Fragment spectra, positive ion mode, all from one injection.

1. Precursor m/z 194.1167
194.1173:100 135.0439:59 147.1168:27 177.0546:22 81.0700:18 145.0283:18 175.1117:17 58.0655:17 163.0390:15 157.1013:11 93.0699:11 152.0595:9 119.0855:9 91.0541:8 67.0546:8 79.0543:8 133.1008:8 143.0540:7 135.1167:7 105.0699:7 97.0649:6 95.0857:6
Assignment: Likely formula C11H15NO2 ([M+H]+, ion C11H16NO2+). RT = 2.8 min

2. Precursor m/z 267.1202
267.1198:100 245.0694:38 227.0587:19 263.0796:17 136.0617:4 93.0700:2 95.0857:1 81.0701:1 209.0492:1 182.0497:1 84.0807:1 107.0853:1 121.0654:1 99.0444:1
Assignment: Ion formula probably C12H20NaO5+. Another ion of the same compound would help confirm this. RT = 2.8 min

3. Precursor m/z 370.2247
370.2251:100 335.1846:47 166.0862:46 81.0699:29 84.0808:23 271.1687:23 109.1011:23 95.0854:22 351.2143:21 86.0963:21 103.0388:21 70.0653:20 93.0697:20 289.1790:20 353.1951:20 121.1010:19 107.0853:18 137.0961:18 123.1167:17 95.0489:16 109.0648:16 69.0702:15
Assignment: Ion formula probably C19H32NO6+. This scan alone may not settle the call. RT = 2.8 min

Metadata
Source: Mus musculus
Mass spectrometer: Q Exactive
Study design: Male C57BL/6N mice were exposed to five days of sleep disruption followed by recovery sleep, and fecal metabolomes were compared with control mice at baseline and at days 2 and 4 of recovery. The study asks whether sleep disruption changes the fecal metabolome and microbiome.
Sample: material: feces; strain: C57BL/6N; method: C18 UHPLC, Q Exactive, positive mode
Project: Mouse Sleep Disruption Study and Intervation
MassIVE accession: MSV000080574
